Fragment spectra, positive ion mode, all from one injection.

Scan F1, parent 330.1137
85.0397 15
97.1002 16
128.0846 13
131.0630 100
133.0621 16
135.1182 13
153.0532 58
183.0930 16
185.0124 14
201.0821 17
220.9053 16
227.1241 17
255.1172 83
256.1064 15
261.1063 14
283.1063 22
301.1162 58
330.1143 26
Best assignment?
Low-mass fragments fit 85.0397 C3H5N2O+. RT = 3.3 min

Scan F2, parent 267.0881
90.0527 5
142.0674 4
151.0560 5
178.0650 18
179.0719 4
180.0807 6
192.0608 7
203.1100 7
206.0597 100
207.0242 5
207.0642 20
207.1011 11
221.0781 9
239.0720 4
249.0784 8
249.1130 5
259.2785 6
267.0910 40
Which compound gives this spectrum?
Candidate ion formulas, none certain: C14H11N4O2+, score 0.19. RT = 3.4 min

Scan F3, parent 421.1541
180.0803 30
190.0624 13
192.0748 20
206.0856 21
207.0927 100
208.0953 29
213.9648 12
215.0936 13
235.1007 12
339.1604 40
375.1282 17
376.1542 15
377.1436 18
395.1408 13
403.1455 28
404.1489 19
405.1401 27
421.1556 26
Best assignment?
Tentatively Losartan Carboxaldehyde, CCCCc1nc(Cl)c(C=O)n1Cc1ccc(-c2ccccc2-c2nn[nH]n2)cc1 (C22H21ClN6O, [M+H]+). Class: Azoles. Estimated probability 0.58. RT = 4.1 min.
Annotated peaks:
421.1556 = C22H22ClN6O+ (precursor)
404.1489 = C22H21ClN6+•
339.1604 = C22H19N4+ loss of H3ClN2O
215.0936 = C10H16ClN2O+
207.0927 = C13H16Cl+
206.0856 = C13H15Cl+•
192.0748 = C7H8N6O+•
180.0803 = C13H10N+
Possible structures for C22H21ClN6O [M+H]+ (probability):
Losartan Carboxaldehyde, CCCCc1nc(Cl)c(C=O)n1Cc1ccc(-c2ccccc2-c2nn[nH]n2)cc1: 0.58
other: 0.42

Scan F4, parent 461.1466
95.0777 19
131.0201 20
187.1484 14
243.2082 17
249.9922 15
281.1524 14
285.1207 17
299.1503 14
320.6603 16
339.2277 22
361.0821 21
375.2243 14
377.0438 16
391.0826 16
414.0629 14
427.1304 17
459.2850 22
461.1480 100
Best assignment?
Best ion formula, uncertain: C22H23ClN6NaO2+. Another ion of the same compound would help confirm this. RT = 4.1 min

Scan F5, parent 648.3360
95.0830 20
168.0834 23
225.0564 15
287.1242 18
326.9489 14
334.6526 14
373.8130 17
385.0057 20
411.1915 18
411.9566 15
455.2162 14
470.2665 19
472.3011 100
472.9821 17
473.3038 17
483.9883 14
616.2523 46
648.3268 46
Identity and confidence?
Ion formula C32H51NNaO11+; adduct and structure open. Another ion of the same compound would help confirm this. RT = 4.2 min

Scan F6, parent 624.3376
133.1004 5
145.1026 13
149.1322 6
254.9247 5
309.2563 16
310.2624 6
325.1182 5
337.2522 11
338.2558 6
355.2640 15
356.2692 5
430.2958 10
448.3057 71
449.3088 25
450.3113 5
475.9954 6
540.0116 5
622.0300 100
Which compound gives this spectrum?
C32H50NO11+; most likely C32H49NO11 as [M+H]+. No structure assigned. RT = 4.4 min

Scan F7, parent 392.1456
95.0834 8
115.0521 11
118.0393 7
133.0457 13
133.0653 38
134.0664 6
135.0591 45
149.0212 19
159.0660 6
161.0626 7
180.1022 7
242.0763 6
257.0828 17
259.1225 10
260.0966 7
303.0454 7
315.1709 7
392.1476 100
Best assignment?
Low-mass fragments fit 159.0660 C8H7N4+, 118.0393 C6H4N3+. RT = 4.6 min

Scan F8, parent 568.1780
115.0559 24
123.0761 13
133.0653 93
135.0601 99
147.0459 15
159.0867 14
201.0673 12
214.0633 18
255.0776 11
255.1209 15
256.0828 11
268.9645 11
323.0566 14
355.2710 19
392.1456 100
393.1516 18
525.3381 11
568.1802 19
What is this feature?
Tentatively ezetimibe phenoxy glucuronide, O=C(O)C1OC(Oc2ccc(C3C(CCC(O)c4ccc(F)cc4)C(=O)N3c3ccc(F)cc3)cc2)C(O)C(O)C1O or a related isomer (C30H29F2NO9, [M+H-H2O]+). Estimated probability 0.68. RT = 4.7 min.
Annotated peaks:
568.1802 = C30H28F2NO8+ (precursor)
392.1456 = C24H20F2NO2+ loss of C6H8O6
256.0828 = C8H15FNO7+
147.0459 = C6H8FO3+
135.0601 = C9H8F+
115.0559 = C6H8FO+
Possible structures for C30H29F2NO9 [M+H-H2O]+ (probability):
ezetimibe phenoxy glucuronide, O=C(O)C1OC(Oc2ccc(C3C(CCC(O)c4ccc(F)cc4)C(=O)N3c3ccc(F)cc3)cc2)C(O)C(O)C1O: 0.68
other: 0.32

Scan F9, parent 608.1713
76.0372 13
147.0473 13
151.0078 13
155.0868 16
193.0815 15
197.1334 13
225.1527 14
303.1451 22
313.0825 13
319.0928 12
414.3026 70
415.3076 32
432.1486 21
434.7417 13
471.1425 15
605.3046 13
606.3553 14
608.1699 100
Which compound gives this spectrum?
Best ion formula, uncertain: C30H29F2NNaO9+. Another ion of the same compound would help confirm this. RT = 4.7 min

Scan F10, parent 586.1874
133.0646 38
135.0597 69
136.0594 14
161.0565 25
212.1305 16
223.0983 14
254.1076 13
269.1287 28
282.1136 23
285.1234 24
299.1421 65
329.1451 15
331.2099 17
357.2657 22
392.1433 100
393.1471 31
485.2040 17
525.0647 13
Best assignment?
Best ion formula, uncertain: C30H30F2NO9+. Estimated probability 0.58. RT = 4.7 min.
Annotated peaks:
392.1433 = C27H19FNO+ loss of C3H11FO8
329.1451 = C15H23NO7+•
299.1421 = C22H19O+
254.1076 = C20H14+•
223.0983 = C15H13NO+•
136.0594 = C4H10NO4+
135.0597 = C9H8F+
133.0646 = C9H9O+
Possible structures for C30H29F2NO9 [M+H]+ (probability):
ezetimibe phenoxy glucuronide, O=C(O)C1OC(Oc2ccc(C3C(CCC(O)c4ccc(F)cc4)C(=O)N3c3ccc(F)cc3)cc2)C(O)C(O)C1O: 0.38
O=C(O)C1OC(OC(CCC2C(=O)N(c3ccc(F)cc3)C2c2ccc(O)cc2)c2ccc(F)cc2)C(O)C(O)C1O: 0.03
other: 0.59

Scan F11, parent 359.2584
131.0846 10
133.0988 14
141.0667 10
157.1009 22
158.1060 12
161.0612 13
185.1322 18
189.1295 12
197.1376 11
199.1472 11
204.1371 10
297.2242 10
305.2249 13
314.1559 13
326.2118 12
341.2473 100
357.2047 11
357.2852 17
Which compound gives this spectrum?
C23H35O3+; most likely C23H34O3 as [M+H]+. No structure assigned. Estimated probability 0.71. RT = 4.9 min.
Annotated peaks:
341.2473 = C23H33O2+ loss of H2O
305.2249 = C23H29+ loss of 3 H2O
199.1472 = C15H19+ loss of C8H16O3
185.1322 = C14H17+ loss of C9H18O3
157.1009 = C12H13+
131.0846 = C10H11+
Possible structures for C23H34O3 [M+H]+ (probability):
11beta-Hydroxy-6alpha,11-dimethylpregn-4-ene-3,20-dione, CC(=O)C1CCC2C3CC(C)C4=CC(=O)CCC4(C)C3C(C)(O)CC12C: 0.20
CC(=O)C1CCC2(C)C(CCC3C4CCC(C(C)=O)C4(C)CC(=O)C32)C1: 0.13
other: 0.67

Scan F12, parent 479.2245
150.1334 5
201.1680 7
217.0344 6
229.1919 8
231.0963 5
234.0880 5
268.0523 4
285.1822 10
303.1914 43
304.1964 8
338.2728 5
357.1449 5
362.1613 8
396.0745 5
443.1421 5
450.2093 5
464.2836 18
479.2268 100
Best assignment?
Best ion formula, uncertain: C23H36NaO9+. RT = 4.9 min

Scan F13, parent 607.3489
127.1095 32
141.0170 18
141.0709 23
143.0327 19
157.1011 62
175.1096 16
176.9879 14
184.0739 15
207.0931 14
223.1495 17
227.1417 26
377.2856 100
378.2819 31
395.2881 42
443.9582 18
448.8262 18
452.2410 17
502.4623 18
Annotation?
Best ion formula, uncertain: C33H51O10+. A better scan would help confirm this. RT = 5.0 min

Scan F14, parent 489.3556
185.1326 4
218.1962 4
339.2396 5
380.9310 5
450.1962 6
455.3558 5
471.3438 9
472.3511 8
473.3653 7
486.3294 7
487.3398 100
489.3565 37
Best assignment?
Best ion formula, uncertain: C28H50NaO5+. RT = 8.8 min

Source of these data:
Organism: Homo sapiens
Mass spectrometer: maXis 4G
Preparation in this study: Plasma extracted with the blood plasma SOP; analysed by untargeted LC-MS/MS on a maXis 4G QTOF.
Material: blood plasma
Clinical group: liver cirrhosis
Title: Nobel twin study blood plasma
